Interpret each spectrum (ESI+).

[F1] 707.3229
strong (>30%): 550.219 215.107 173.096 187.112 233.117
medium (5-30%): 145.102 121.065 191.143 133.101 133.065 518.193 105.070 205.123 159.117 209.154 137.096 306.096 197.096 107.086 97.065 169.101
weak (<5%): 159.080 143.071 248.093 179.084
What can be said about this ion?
Fragments with one fitting formula: 159.117 C12H15+, 145.102 C11H13+, 137.096 C9H13O+, 133.101 C10H13+, 121.065 C8H9O+, 107.086 C8H11+, 105.070 C8H9+, 97.065 C6H9O+. Tentative formulas, best first: C43H47O9+ (score 0.42, explains 100%). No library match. RT = 3.9 min

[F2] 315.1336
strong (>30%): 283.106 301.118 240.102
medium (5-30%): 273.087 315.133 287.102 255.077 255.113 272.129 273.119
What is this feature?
Ion formula probably C17H19N2O4+. RT = 4.3 min.
Fragment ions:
  240.102 C15H14NO2+ (loss of C2H5NO2)
  255.077 C14H11N2O3+ (loss of C3H8O)
  255.113 C15H15N2O2+ (loss of C2H4O2)
  272.129 C16H18NO3+ (loss of HNCO)
  273.087 C14H13N2O4+ (loss of C3H6)
  287.102 C15H15N2O4+ (loss of C2H4)
  301.118 C16H17N2O4+ (loss of CH2)
  315.133 C17H19N2O4+ precursor

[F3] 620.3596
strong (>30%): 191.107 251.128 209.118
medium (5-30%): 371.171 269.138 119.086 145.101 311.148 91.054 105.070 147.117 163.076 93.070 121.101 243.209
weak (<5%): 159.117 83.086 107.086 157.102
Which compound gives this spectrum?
Tentative formulas, best first: C37H50NO7+ (score 0.58, explains 90%). If C37H50NO7+: fragment formulas: 311.148 C16H23O6+, 269.138 C14H21O5+, 251.128 C14H19O4+, 209.118 C12H17O3+, 191.107 C12H15O2+, 163.076 C10H11O2+, 159.117 C12H15+, 157.102 C12H13+, 147.117 C11H15+, 145.101 C11H13+, 121.101 C9H13+, 119.086 C9H11+, 107.086 C8H11+, 105.070 C8H9+, 93.070 C7H9+, 91.054 C7H7+, 83.086 C6H11+. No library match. RT = 5.4 min

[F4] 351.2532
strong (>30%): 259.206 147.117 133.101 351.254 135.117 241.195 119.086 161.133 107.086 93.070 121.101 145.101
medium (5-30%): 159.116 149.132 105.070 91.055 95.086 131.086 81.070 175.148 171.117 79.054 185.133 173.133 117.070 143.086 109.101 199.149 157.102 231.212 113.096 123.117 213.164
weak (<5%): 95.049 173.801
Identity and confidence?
Likely formula C21H34O4 ([M+H]+, ion C21H35O4+). RT = 4.8 min.
Fragment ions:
  79.054 C6H7+
  81.070 C6H9+
  91.055 C7H7+
  93.070 C7H9+
  95.049 C6H7O+
  95.086 C7H11+
  105.070 C8H9+
  107.086 C8H11+
  109.101 C8H13+
  113.096 C7H13O+
  117.070 C9H9+
  119.086 C9H11+
  121.101 C9H13+
  123.117 C9H15+
  131.086 C10H11+
  133.101 C10H13+
  135.117 C10H15+
  143.086 C11H11+
  145.101 C11H13+
  147.117 C11H15+
  149.132 C11H17+
  157.102 C12H13+
  159.116 C12H15+
  161.133 C12H17+
  171.117 C13H15+
  173.133 C13H17+
  175.148 C13H19+
  185.133 C14H17+
  231.212 C17H27+
  241.195 C18H25+
  259.206 C18H27O+ (loss of C3H8O3)
  351.254 C21H35O4+ precursor

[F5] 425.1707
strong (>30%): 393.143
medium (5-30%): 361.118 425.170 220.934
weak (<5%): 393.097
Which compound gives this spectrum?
Losses from the precursor: CH4O to 393.143. Tentative formulas, best first: C23H25N2O6+ (score 0.14, explains 67%). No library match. RT = 4.1 min

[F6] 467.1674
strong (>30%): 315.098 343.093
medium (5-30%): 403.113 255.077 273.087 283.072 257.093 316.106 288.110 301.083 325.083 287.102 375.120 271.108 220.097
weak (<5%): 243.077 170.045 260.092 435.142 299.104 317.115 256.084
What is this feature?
Formula: undetermined. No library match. RT = 4.0 min

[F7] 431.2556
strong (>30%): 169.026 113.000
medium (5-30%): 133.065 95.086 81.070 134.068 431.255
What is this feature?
Ion formula probably C22H40O6P+. Another ion of the same compound would help confirm this. RT = 5.2 min.
Fragment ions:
  81.070 C6H9+
  95.086 C7H11+
  113.000 CH6O4P+
  133.065 C9H9O+
  169.026 C4H10O5P+
  431.255 C22H40O6P+ precursor

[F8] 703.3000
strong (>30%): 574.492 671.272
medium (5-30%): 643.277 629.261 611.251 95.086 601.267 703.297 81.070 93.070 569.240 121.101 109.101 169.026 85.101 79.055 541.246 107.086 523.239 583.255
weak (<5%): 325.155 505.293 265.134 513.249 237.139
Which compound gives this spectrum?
Losses from the precursor: CH4O to 671.272, C2H4O2 to 643.277. Fragments with one fitting formula: 121.101 C9H13+, 109.101 C8H13+, 107.086 C8H11+, 95.086 C7H11+, 93.070 C7H9+, 85.101 C6H13+, 81.070 C6H9+, 79.055 C6H7+. Formula: undetermined. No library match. RT = 5.2 min

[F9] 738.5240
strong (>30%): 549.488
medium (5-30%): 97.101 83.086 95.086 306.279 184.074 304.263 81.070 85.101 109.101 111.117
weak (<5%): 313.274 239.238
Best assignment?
Fragments with one fitting formula: 111.117 C8H15+, 109.101 C8H13+, 97.101 C7H13+, 95.086 C7H11+, 85.101 C6H13+, 83.086 C6H11+, 81.070 C6H9+. Tentative formulas, best first: C45H73NO5P+ (score 0.08, explains 100%). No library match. RT = 5.4 min

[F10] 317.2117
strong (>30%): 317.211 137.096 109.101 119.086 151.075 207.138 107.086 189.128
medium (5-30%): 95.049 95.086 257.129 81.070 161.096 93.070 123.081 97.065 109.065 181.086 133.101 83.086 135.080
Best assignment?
Likely formula C20H28O3 ([M+H]+, ion C20H29O3+). RT = 4.6 min.
Fragment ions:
  81.070 C6H9+
  83.086 C6H11+
  93.070 C7H9+
  95.049 C6H7O+
  95.086 C7H11+
  97.065 C6H9O+
  107.086 C8H11+
  109.065 C7H9O+
  109.101 C8H13+
  119.086 C9H11+
  123.081 C8H11O+
  133.101 C10H13+
  135.080 C9H11O+
  137.096 C9H13O+
  151.075 C9H11O2+
  161.096 C11H13O+
  181.086 C10H13O3+
  189.128 C13H17O+
  207.138 C13H19O2+
  317.211 C20H29O3+ precursor
Possible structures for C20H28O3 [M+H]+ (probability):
  hydroxyretinoate, CC(C=CC1=C(C)C(O)CCC1(C)C)=CC=CC(C)=CC(=O)O 0.18
  CC(C=CC1=C(C)C(=O)C(O)CC1(C)C)=CC=CC(C)=CCO 0.07
  CC(C=CC=C(C)C=CC(=O)C1(C)CC(O)CC1(C)C)=CC=O 0.05
  CC(C=CC=C(C)C=CC12OC1(C)CC(O)CC2(C)C)=CC=O (in silico) 0.03
  none of these 0.67

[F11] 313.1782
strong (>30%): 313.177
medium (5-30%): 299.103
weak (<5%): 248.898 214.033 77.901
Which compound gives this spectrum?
The ion is C18H26NaO3+. Another ion of the same compound would help confirm this. RT = 4.1 min

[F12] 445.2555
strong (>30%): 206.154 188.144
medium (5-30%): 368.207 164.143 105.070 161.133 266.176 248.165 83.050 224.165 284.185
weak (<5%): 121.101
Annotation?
Fragments with one fitting formula: 164.143 C11H18N+, 161.133 C12H17+, 105.070 C8H9+, 83.050 C5H7O+. Tentative formulas, best first: C21H37N2O8+ (score 0.45, explains 95%). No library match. RT = 4.6 min

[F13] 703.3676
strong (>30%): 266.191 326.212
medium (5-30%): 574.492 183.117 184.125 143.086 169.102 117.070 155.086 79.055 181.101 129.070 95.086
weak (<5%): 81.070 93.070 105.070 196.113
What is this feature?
Fragments with one fitting formula: 169.102 C13H13+, 155.086 C12H11+, 143.086 C11H11+, 129.070 C10H9+, 117.070 C9H9+, 95.086 C7H11+, 79.055 C6H7+. Formula: undetermined. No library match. RT = 4.9 min

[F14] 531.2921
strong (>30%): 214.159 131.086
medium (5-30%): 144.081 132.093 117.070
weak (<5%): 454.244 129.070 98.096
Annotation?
Tentative formulas, best first: C25H43N2O10+ (score 0.64, explains 100%). If C25H43N2O10+: peaks explained: 454.244 C23H36NO8+, 214.159 C15H20N+, 144.081 C10H10N+, 131.086 C10H11+, 129.070 C10H9+, 117.070 C9H9+, 98.096 C6H12N+. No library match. RT = 4.7 min

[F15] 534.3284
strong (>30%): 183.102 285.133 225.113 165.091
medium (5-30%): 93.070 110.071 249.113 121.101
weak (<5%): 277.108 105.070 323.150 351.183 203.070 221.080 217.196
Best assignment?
Likely formula C26H44O10 ([M+NH4]+, ion C26H48NO10+). RT = 5.4 min.
Fragment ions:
  93.070 C7H9+
  105.070 C8H9+
  121.101 C9H13+
  165.091 C10H13O2+
  183.102 C10H15O3+
  217.196 C16H25+
  225.113 C12H17O4+
  249.113 C14H17O4+
  277.108 C15H17O5+
  285.133 C14H21O6+

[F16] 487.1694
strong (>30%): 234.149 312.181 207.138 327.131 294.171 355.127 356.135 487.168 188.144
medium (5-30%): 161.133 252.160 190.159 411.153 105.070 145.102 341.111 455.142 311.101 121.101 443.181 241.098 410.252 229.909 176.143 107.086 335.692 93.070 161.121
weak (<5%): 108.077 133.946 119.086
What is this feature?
Losses from the precursor: CH4O to 455.142, C5H8O4 to 355.127, C6H10O4 to 341.111. Fragments with one fitting formula: 161.133 C12H17+, 145.102 C11H13+, 121.101 C9H13+, 107.086 C8H11+, 105.070 C8H9+, 93.070 C7H9+. Tentative formulas, best first: C22H28N2NaO9+ (score 0.14, explains 100%). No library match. RT = 5.1 min

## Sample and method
Sample origin: Cucumis melo (melon)
Acquired on: Q Exactive
This injection: treatment: co-inoculation Pseudomonas chlororaphis 1606 + Bacillus subtilis 3610; material: leaves; time: 5 days
Project: bacterized leaves
Tags: Leaves changes after bacterization
Accession: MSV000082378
